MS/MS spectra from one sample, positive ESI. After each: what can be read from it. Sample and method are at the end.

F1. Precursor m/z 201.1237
strong (>30%): 155.0816 [C7H11N2O2+ (loss of C2H6O)] 84.0809 [C5H10N+]
medium (5-30%): 201.1234 [C9H17N2O3+ precursor] 111.0917 [C6H11N2+ (loss of C3H6O3)]
weak (<5%): 127.0866 129.1022
Annotation?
C9H17N2O3+; most likely C9H16N2O3 as [M+H]+. No structure assigned. Confidence 0.89. RT 137 s.
Structure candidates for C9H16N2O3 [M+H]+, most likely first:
- ethyl N-[(3S)-2-oxoazepan-3-yl]carbamate, CCOC(=O)NC1CCCCNC1=O, p=42%
- something else, p=58%

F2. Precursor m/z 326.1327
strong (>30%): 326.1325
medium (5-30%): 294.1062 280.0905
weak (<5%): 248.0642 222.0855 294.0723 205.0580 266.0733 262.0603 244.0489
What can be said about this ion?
Mass differences fit CH4O to 294.1062, C2H6O to 280.0905. Candidate ion formulas, none certain: C12H21N3NaO6+ 0.13. RT 138 s.

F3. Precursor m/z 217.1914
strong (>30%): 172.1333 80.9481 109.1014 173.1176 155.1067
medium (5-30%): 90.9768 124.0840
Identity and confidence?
The ion at 109.1014 would be the monomer if this is a proton-bound dimer. Mass differences fit C2H7N to 172.1333. By mass alone: 172.1333 C9H18NO2+, 109.1014 C8H13+. RT 139 s.

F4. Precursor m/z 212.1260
strong (>30%): 194.1153 [C9H17NNaO2+ (loss of H2O)] 212.1259 [C9H19NNaO3+ precursor]
medium (5-30%): 97.0650 [C6H9O+] 88.9525 195.1390 125.0964 [C8H13O+ (loss of CH6NNaO2)]
weak (<5%): 149.0962 89.0599 111.0804 195.1229 129.9792 133.0865 153.0918 109.1012
Best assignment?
Ion formula probably C9H19NNaO3+. Confidence 0.73. RT 141 s.

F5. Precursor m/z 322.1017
strong (>30%): 322.1014 [C12H17N3NaO6+ precursor] 142.0864 [C7H12NO2+] 204.0746 [C8H11N3NaO2+] 231.0975 [C9H15N2O5+ (loss of C3H2NNaO)] 182.0925 [C8H12N3O2+]
medium (5-30%): 276.0594 [C10H11N3NaO5+ (loss of C2H6O)] 114.0551 [C5H8NO2+] 232.0689 [C9H11N3NaO3+ (loss of C3H6O3)] 187.1080 [C8H15N2O3+]
weak (<5%): 259.1289 294.1064 [C11H17N3NaO5+ (loss of CO)] 277.1391 141.0654 [C6H9N2O2+] 98.0964 [C6H12N+]
Best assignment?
C12H17N3NaO6+; most likely C12H17N3O6 as [M+Na]+. No structure assigned. Confidence 0.72. RT 146 s.

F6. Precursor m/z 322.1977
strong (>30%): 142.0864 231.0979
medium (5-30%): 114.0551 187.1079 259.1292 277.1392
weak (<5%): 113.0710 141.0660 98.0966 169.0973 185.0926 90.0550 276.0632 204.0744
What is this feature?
By mass alone: 142.0864 C7H12NO2+, 114.0551 C5H8NO2+. RT 147 s.

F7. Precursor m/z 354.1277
strong (>30%): 354.1275 [C13H21N3NaO7+ precursor] 322.1011 [C12H17N3NaO6+ (loss of CH4O)] 294.1063 [C11H17N3NaO5+ (loss of C2H4O2)]
medium (5-30%): 326.1321 [C12H21N3NaO6+ (loss of CO)]
weak (<5%): 250.0796 [C9H13N3NaO4+] 264.0967 [C12H17NaO5+•] 205.0593 [C8H10N2NaO3+] 82.0424 181.8332
What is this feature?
C13H21N3NaO7+; most likely C13H21N3O7 as [M+Na]+. No structure assigned. This ion alone may not settle the call. Confidence 0.72. RT 148 s.

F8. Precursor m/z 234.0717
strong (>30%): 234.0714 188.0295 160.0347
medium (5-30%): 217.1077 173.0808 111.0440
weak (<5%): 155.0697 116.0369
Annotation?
Mass differences fit C2H6O to 188.0295. By mass alone: 173.0808 C8H13O4+, 111.0440 C6H7O2+. RT 151 s.

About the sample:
Instrument: Q Exactive
Preparation in this study: Bile acids coupled to amino acids using ethyl chloroformate and triethylamine with NaHCO3 or NaOH; mixtures analysed by positive mode LC-MS/MS on a Q Exactive.
Run type: standard
Method: Q Exactive, positive mode LC-MS/MS
Material: synthetic conjugated bile acid mixture (bile acids CA, CDCA, DCA, HDCA, UDCA, aMCA, bMCA, gMCA with amino acids)
Dataset: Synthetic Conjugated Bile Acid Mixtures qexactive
